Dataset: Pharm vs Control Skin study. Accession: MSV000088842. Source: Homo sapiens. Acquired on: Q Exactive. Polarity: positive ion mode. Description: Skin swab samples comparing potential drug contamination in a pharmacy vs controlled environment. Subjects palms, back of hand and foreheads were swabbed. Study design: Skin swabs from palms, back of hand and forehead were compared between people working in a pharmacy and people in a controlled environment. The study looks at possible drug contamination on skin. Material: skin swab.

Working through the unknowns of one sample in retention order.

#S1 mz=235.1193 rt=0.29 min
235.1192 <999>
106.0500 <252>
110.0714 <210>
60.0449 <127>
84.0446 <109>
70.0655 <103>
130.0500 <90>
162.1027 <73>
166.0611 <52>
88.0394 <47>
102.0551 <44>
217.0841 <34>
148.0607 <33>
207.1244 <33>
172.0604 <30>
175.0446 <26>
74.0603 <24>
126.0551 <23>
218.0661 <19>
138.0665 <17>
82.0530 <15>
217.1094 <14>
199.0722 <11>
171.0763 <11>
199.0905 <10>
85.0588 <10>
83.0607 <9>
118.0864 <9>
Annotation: Composition C11H15N4O2+; not identified further. Class: Carboxylic acids and derivatives.
Peak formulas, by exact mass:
  60.0449 = C2H6NO+
  70.0655 = C4H8N+
  74.0603 = C3H8NO+
  84.0446 = C4H6NO+
  88.0394 = C3H6NO2+
  102.0551 = C4H8NO2+
  110.0714 = C5H8N3+
  126.0551 = C6H8NO2+
  138.0665 = C6H8N3O+ (loss of C5H7NO)
  162.1027 = C9H12N3+ (loss of C2H3NO2)
  166.0611 = C7H8N3O2+ (loss of C4H7N)
  207.1244 = C10H15N4O+ (loss of CO)
  217.0841 = C11H11N3O2+•
  217.1094 = C11H13N4O+ (loss of H2O)
  235.1192 = precursor

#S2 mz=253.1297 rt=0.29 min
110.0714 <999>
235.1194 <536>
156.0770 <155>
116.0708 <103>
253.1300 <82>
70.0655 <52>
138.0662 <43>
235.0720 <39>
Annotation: Tentatively Histidylproline, NC(Cc1c[nH]cn1)C(=O)N1CCCC1C(=O)O or a related isomer (C11H16N4O3, [M+H]+). Class: Carboxylic acids and derivatives.
Candidates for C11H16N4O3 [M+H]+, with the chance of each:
  Histidylproline, NC(Cc1c[nH]cn1)C(=O)N1CCCC1C(=O)O, p=54%
  Pro-His, O=C(O)C(Cc1cnc[nH]1)NC(=O)C1CCCN1, p=3%
  other, p=43%
Peak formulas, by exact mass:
  70.0655 = C4H8N+
  110.0714 = C5H8N3+
  116.0708 = C5H10NO2+
  138.0662 = C6H8N3O+
  156.0770 = C6H10N3O2+ (loss of C5H7NO)
  235.1194 = C11H15N4O2+ (loss of H2O)
  253.1300 = precursor

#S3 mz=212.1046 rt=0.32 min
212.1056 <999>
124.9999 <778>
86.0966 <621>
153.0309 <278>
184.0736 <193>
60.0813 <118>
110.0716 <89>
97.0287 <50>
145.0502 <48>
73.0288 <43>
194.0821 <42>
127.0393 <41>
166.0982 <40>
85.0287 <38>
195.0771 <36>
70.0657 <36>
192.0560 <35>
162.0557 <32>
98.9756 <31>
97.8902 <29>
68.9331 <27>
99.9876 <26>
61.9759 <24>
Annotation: [M]+ of C7H19NO4P, probably 2-[ethoxy(hydroxy)phosphoryl]oxyethyl-trimethylazanium, CCOP(=O)(O)OCC[N+](C)(C)C.
Candidates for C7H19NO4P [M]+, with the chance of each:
  2-[ethoxy(hydroxy)phosphoryl]oxyethyl-trimethylazanium, CCOP(=O)(O)OCC[N+](C)(C)C, p=77%
  other, p=23%
Peak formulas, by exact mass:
  60.0813 = C3H10N+ protonated trimethylamine
  70.0657 = C4H8N+
  86.0966 = C5H12N+
  124.9999 = C2H6O4P+ (loss of C5H13N)
  153.0309 = C4H10O4P+ (piece *CCOP(=O)(O)OCC)
  184.0736 = C5H15NO4P+ phosphocholine head group
  212.1056 = precursor

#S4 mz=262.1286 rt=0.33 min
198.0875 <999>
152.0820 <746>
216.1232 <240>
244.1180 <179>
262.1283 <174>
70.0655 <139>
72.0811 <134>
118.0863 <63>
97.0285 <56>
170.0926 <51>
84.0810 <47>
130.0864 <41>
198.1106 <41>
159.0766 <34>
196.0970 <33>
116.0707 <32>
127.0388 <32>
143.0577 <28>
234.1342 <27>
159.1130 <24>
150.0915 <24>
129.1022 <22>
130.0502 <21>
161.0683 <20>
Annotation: Tentative composition C11H20NO6+.

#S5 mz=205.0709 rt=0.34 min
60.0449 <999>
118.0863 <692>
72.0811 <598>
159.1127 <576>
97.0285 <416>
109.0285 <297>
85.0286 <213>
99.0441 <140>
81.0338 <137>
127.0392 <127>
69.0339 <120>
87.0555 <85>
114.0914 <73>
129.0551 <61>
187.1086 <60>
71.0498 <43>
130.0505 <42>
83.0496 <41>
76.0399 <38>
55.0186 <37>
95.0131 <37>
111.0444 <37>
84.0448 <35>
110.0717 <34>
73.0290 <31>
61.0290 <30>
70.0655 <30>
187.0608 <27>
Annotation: Composition C8H13O6+; not identified further. A better scan would help confirm this. Some main peaks are unassigned, so the spectrum may be mixed.

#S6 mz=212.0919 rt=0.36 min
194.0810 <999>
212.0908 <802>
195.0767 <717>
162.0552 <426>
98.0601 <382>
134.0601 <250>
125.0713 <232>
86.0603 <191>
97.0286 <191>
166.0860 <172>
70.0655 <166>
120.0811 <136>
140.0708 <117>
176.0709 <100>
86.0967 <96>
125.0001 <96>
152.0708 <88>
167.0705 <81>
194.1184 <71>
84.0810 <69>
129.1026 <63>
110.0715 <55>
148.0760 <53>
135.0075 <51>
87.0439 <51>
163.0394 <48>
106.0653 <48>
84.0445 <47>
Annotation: Ion C10H14NO4+, likely [M+H]+ of C10H13NO4; structure open.
Candidates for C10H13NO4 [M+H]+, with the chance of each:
  2-amino-1-(4-hydroxy-3,5-dimethoxyphenyl)ethanone, COc1cc(C(=O)CN)cc(OC)c1O, p=35%
  1-(3,4-dihydroxy-5-methoxyphenyl)-2-(methylamino)ethanone, CNCC(=O)c1cc(O)c(O)c(OC)c1, p=7%
  other, p=58%
Peak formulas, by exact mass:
  70.0655 = C4H8N+
  84.0445 = C4H6NO+
  84.0810 = C5H10N+
  86.0603 = C4H8NO+
  87.0439 = C4H7O2+
  97.0286 = C5H5O2+
  98.0601 = C5H8NO+
  106.0653 = C7H8N+
  120.0811 = C8H10N+ (loss of C2H4O4)
  134.0601 = C8H8NO+ (loss of C2H6O3)
  140.0708 = C7H10NO2+ (loss of C3H4O2)
  148.0760 = C9H10NO+ (loss of CH2O2 + H2O)
  152.0708 = C8H10NO2+ (loss of C2H4O2)
  162.0552 = C9H8NO2+ (loss of CH6O2)
  163.0394 = C9H7O3+ (loss of CH7NO)
  166.0860 = C9H12NO2+ (loss of CH2O2)
  167.0705 = C9H11O3+ (loss of CH3NO)
  176.0709 = C10H10NO2+ (loss of 2 H2O)
  194.0810 = C10H12NO3+ (loss of H2O)
  212.0908 = precursor

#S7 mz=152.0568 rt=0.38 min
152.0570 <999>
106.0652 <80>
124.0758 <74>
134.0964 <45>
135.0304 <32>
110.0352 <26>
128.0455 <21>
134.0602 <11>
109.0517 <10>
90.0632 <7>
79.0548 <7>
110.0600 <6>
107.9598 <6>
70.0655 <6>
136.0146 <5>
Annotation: Composition C5H6N5O+; not identified further.

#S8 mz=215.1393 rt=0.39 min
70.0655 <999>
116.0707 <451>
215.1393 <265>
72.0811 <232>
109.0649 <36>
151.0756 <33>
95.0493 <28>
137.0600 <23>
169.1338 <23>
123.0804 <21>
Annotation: Ion C10H19N2O3+, likely [M+H]+ of C10H18N2O3; structure open. Class: Carboxylic acids and derivatives.
Candidates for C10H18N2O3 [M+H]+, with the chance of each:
  H-Pro-Val-OH, CC(C)C(NC(=O)C1CCCN1)C(=O)O, p=11%
  other, p=89%
Peak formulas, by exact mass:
  70.0655 = C4H8N+
  72.0811 = C4H10N+
  116.0707 = C5H10NO2+ (loss of C5H9NO)
  215.1393 = precursor

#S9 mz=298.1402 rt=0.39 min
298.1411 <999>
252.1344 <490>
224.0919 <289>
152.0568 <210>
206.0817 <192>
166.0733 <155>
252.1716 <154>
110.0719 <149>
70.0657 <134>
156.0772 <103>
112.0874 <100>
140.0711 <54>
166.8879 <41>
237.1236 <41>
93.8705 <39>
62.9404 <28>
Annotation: Tentative composition C13H20N3O5+.
Candidates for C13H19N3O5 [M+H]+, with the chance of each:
  O=C(O)CCCCCC(=O)NC(Cc1cnc[nH]1)C(=O)O (in silico), p=16%
  other, p=84%
Peak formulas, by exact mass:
  70.0657 = C4H8N+
  110.0719 = C5H8N3+
  112.0874 = C5H10N3+
  140.0711 = C7H10NO2+
  156.0772 = C6H10N3O2+
  166.0733 = C8H10N2O2+•
  206.0817 = C11H12NO3+ (loss of C2H8N2O2)
  224.0919 = C11H14NO4+ (loss of C2H6N2O)
  237.1236 = C12H17N2O3+ (loss of CH3NO2)
  252.1344 = C12H18N3O3+ (loss of CH2O2)
  298.1411 = precursor

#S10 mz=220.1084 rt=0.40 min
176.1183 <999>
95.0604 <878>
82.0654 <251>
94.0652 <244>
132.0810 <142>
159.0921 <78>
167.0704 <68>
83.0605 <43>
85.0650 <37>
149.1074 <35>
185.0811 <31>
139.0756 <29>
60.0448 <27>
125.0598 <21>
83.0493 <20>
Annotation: Ion C11H14N3O2+, likely [M+H]+ of C11H13N3O2; structure open.
Peak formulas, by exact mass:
  82.0654 = C5H8N+
  83.0605 = C4H7N2+
  94.0652 = C6H8N+
  95.0604 = C5H7N2+
  132.0810 = C9H10N+ (loss of C2H4N2O2)
  159.0921 = C10H11N2+ (loss of CH3NO2)
  176.1183 = C10H14N3+ (loss of CO2)

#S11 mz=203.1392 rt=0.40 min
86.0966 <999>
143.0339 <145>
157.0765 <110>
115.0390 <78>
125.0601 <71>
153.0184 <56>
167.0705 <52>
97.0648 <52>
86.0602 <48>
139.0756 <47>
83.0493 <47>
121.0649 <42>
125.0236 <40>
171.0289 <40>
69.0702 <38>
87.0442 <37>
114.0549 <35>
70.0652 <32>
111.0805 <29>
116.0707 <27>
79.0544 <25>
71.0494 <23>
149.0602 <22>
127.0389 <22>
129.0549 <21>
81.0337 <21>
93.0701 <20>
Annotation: Ion C9H19N2O3+, likely [M+H]+ of C9H18N2O3; structure open. Class: Carboxylic acids and derivatives.
Candidates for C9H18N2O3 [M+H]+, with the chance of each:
  Leu-ala, CC(C)CC(N)C(=O)NC(C)C(=O)O, p=10%
  CC(C)CNCC(=O)NC(C)C(=O)O (in silico), p=5%
  H-ile-ala-oh, CCC(C)C(N)C(=O)NC(C)C(=O)O, p=5%
  other, p=80%
Peak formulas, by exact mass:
  83.0493 = C5H7O+
  86.0602 = C4H8NO+
  86.0966 = C5H12N+
  97.0648 = C6H9O+
  115.0390 = C5H7O3+ (loss of C4H12N2)
  121.0649 = C8H9O+ (loss of CH10N2O2)
  125.0601 = C7H9O2+ (loss of C2H10N2O)
  139.0756 = C8H11O2+ (loss of CH8N2O)

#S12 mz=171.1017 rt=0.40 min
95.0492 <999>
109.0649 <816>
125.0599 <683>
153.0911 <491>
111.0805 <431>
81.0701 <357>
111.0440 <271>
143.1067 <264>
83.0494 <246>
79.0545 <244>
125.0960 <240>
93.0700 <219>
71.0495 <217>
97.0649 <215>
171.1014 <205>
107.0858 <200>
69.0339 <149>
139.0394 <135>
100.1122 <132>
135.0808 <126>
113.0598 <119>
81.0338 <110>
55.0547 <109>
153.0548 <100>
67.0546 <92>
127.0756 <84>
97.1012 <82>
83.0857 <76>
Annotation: Ion C9H15O3+, likely [M+H]+ of C9H14O3; structure open.
Peak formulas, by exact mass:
  55.0547 = C4H7+
  67.0546 = C5H7+
  69.0339 = C4H5O+
  71.0495 = C4H7O+
  79.0545 = C6H7+ (loss of C3H8O3)
  81.0338 = C5H5O+ (loss of C4H10O2)
  81.0701 = C6H9+ (loss of C3H6O3)
  83.0494 = C5H7O+ (loss of C4H8O2)
  83.0857 = C6H11+ (loss of C3H4O3)
  93.0700 = C7H9+ (loss of C2H6O3)
  95.0492 = C6H7O+ (loss of C3H8O2)
  97.0649 = C6H9O+ (loss of C3H6O2)
  97.1012 = C7H13+ (loss of C2H2O3)
  107.0858 = C8H11+ (loss of CH2O2 + H2O)
  109.0649 = C7H9O+ (loss of C2H6O2)
  111.0440 = C6H7O2+ (loss of C3H8O)
  111.0805 = C7H11O+ (loss of C2H4O2)
  113.0598 = C6H9O2+ (loss of C3H6O)
  125.0599 = C7H9O2+ (loss of C2H6O)
  125.0960 = C8H13O+ (loss of CH2O2)
  127.0756 = C7H11O2+ (loss of C2H4O)
  135.0808 = C9H11O+ (loss of 2 H2O)
  143.1067 = C8H15O2+ (loss of CO)
  153.0911 = C9H13O2+ (loss of H2O)
  171.1014 = precursor

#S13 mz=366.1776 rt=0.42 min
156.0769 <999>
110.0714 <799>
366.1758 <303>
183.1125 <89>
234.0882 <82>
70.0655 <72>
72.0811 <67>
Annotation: Tentatively CC(C)C(NC(=O)C(N)CCC(=O)O)C(=O)NC(Cc1cnc[nH]1)C(=O)O or a related isomer (C16H25N5O6, [M+H-H2O]+).
Candidates, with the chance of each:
  CC(C)C(NC(=O)C(N)CCC(=O)O)C(=O)NC(Cc1cnc[nH]1)C(=O)O as [M+H-H2O]+, p=41%
  CC(C)C(NC(=O)C1CCC(=O)N1)C(=O)NC(Cc1cnc[nH]1)C(=O)O as [M+H]+ (in silico), p=6%
  other, p=53%
Peak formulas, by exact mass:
  70.0655 = C4H8N+
  72.0811 = C4H10N+
  110.0714 = C5H8N3+
  156.0769 = C6H10N3O2+
  183.1125 = C9H15N2O2+
  234.0882 = C11H12N3O3+
  366.1758 = precursor

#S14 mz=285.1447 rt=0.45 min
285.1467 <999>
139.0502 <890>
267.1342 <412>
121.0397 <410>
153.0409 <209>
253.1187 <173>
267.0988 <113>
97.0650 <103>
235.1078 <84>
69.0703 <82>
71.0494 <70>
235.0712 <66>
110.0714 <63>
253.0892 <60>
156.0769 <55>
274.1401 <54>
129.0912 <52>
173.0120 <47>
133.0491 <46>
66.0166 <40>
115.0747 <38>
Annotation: Losses from the precursor: H2O to 267.1342, CH4O to 253.1187. Candidate ion formulas, none certain: C13H21N2O5+ (score 0.92, explains 59%). The first would be C13H20N2O5 as [M+H]+. If C13H21N2O5+: assigned ions: 267.1342 C13H19N2O4+, 253.1187 C12H17N2O4+, 235.1078 C12H15N2O3+, 139.0502 C6H7N2O2+, 133.0491 C5H9O4+, 129.0912 C7H13O2+, 121.0397 C6H5N2O+, 115.0747 C6H11O2+, 97.0650 C6H9O+, 71.0494 C4H7O+, 69.0703 C5H9+.

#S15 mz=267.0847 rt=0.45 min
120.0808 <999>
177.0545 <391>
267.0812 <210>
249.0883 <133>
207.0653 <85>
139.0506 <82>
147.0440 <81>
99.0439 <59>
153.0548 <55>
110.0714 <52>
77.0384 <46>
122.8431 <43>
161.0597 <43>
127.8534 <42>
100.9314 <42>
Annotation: By mass alone: 153.0548 C8H9O3+, 139.0506 C6H7N2O2+, 120.0808 C8H10N+, 110.0714 C5H8N3+, 99.0439 C5H7O2+. Commonly read as 120.0808 (phenylalanine immonium), though other structures fit.

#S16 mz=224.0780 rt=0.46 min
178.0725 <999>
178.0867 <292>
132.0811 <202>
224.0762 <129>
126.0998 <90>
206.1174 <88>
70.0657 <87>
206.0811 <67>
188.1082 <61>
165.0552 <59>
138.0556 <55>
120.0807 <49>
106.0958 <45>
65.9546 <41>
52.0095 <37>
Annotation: Losses from the precursor: CH2O2 to 178.0725. By mass alone: 132.0811 C9H10N+.

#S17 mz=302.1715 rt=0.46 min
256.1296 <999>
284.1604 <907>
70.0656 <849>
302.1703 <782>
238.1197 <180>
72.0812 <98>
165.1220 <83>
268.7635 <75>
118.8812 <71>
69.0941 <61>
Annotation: Tentative composition C13H24N3O5+. This ion alone may not settle the call.
Peak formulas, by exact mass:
  70.0656 = C4H8N+
  72.0812 = C4H10N+
  238.1197 = C11H16N3O3+ (loss of C2H8O2)
  256.1296 = C11H18N3O4+ (loss of C2H6O)
  284.1604 = C13H22N3O4+ (loss of H2O)
  302.1703 = precursor

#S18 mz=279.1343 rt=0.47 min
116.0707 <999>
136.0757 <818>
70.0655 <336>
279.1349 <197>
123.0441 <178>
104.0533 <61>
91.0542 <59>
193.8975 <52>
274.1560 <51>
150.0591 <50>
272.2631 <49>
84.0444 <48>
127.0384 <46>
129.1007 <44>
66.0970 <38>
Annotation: Likely tyrosyl-proline, NC(Cc1ccc(O)cc1)C(=O)N1CCCC1C(=O)O or a close isomer (C14H18N2O4, [M+H]+). Class: Carboxylic acids and derivatives.
Candidates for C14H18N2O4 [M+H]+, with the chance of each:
  tyrosyl-proline, NC(Cc1ccc(O)cc1)C(=O)N1CCCC1C(=O)O, p=76%
  other, p=24%
Peak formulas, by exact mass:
  70.0655 = C4H8N+
  84.0444 = C4H6NO+
  91.0542 = C7H7+
  116.0707 = C5H10NO2+
  123.0441 = C7H7O2+
  127.0384 = C6H7O3+
  136.0757 = C8H10NO+
  279.1349 = precursor

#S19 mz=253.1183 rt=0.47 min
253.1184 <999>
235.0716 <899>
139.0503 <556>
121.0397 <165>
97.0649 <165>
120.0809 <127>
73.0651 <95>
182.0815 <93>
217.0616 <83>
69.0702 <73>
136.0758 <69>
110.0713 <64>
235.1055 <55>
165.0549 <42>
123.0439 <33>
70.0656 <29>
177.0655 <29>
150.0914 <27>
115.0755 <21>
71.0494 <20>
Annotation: Ion C12H17N2O4+, likely [M+H]+ of C12H16N2O4; structure open.
Peak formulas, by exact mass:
  69.0702 = C5H9+
  73.0651 = C4H9O+
  97.0649 = C6H9O+
  120.0809 = C8H10N+
  121.0397 = C6H5N2O+
  136.0758 = C8H10NO+
  139.0503 = C6H7N2O2+
  165.0549 = C9H9O3+ (loss of C3H8N2O)
  182.0815 = C9H12NO3+ (loss of C3H5NO)
  253.1184 = precursor
